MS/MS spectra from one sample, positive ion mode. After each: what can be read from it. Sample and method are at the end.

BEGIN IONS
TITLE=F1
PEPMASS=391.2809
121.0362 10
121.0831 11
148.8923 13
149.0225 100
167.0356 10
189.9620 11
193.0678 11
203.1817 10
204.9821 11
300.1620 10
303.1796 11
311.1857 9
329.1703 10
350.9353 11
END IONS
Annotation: Tentative composition C22H40NaO4+. tR 98 s.

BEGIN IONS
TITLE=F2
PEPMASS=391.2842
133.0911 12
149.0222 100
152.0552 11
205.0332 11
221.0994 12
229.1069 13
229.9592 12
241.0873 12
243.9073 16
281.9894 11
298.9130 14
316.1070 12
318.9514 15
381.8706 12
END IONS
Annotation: Tentative composition C24H39O4+. Much of the strong signal is not assigned to this ion. tR 162 s.

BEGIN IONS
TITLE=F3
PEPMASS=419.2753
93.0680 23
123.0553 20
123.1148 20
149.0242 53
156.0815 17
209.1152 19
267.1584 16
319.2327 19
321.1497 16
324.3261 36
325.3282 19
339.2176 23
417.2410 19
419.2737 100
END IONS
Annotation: Low-mass fragments fit 156.0815 C11H10N+. Formula: undetermined. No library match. tR 458 s.

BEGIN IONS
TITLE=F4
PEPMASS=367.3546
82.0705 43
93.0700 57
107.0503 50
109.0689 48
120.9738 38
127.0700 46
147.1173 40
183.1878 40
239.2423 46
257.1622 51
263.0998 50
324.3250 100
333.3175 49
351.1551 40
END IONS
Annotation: Tentative composition C24H47O2+. A better scan would help confirm this. Much of the strong signal is not assigned to this ion. tR 609 s.

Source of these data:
Organism: Mus musculus
Mass spectrometer: maXis
Sample: method: extraction ethanol-water (9:1); C18 positive ESI; health: healthy; sex: female; genotype: germ free; extract: ethanol-water (9:1)
Study: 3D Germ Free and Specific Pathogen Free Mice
